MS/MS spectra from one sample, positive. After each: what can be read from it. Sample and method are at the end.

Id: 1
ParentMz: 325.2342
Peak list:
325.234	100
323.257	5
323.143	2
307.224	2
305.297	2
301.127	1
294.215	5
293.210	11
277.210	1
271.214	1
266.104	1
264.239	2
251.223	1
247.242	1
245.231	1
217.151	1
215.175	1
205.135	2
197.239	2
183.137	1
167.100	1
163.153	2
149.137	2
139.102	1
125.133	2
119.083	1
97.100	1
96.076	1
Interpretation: The ion is C19H33O4+. This scan alone may not settle the call. Elutes at 6.5 min.

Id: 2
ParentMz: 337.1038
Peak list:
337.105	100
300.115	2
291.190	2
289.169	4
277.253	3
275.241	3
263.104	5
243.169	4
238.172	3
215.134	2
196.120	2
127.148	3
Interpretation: The ion is C18H18NaO5+. Another ion of the same compound would help confirm this. Elutes at 6.5 min.

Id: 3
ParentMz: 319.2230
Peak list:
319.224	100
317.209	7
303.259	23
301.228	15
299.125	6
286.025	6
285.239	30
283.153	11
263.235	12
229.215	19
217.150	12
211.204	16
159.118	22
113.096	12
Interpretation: The ion is C18H32NaO3+. Another ion of the same compound would help confirm this. Elutes at 6.6 min.

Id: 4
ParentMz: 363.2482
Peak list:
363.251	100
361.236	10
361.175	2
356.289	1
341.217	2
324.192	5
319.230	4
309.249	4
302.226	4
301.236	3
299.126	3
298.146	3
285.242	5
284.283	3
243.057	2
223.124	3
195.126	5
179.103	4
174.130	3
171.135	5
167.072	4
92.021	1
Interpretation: Ion formula probably C20H36NaO4+. This scan alone may not settle the call. Elutes at 6.6 min.

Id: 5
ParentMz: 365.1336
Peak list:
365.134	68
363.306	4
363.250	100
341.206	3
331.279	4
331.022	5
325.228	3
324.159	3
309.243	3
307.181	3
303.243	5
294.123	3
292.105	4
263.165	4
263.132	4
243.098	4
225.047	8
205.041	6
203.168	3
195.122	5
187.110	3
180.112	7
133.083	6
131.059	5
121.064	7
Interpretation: Ion formula probably C20H22NaO5+. Another ion of the same compound would help confirm this. Elutes at 6.5 min.

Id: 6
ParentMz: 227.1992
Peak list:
227.201	43 [C14H27O2+ precursor]
210.194	16
209.189	100 [C14H25O+ (H2O lost)]
192.181	13
191.179	76 [C14H23+ (2 H2O lost)]
185.149	5
171.138	8 [C10H19O2+ (C4H8 lost)]
167.139	8
157.121	8
153.128	13 [C10H17O+ (C4H10O lost)]
149.130	6
143.108	4
139.114	4
137.130	3
135.115	18
129.090	9 [C7H13O2+ (C7H14 lost)]
125.134	3
123.116	6 [C9H15+]
121.103	10
115.075	11 [C6H11O2+]
111.116	19 [C8H15+]
111.082	7
109.100	7 [C8H13+]
107.084	3
99.112	3
97.098	4
97.064	6 [C6H9O+]
95.085	9 [C7H11+]
Interpretation: [M+H]+ of C14H26O2; a weak lead is delta-Tetradecalactone, CCCCCCCCCC1CCCC(=O)O1 or something close to it. Likely class: Lactones. Estimated probability 0.51. Elutes at 6.6 min.
Chance of each structure for C14H26O2 [M+H]+: 0.36 delta-Tetradecalactone, CCCCCCCCCC1CCCC(=O)O1 | 0.07 gamma-Tetradecalactone, CCCCCCCCCCC1CCC(=O)O1 | 0.04 8-heptyloxocan-2-one, CCCCCCCC1CCCCCC(=O)O1 | 0.53 none of these

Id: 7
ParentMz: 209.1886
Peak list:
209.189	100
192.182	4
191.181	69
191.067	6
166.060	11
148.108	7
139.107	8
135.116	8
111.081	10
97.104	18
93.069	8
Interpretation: The ion is C14H25O+. This scan alone may not settle the call. Elutes at 6.6 min.

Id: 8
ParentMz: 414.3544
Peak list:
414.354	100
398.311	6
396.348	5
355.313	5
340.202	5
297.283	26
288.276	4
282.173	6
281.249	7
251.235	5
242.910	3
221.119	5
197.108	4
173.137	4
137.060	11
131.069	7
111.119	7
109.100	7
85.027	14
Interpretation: Ion formula probably C24H48NO4+. This scan alone may not settle the call. Elutes at 6.5 min.

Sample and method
Organism: Homo sapiens
Mass spectrometer: maXis
Preparation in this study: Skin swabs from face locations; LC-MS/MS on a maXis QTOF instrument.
Time: day 1, 4 hours after first use
Material: facial skin swab
Treatment: Colgate facial cleanser
Project: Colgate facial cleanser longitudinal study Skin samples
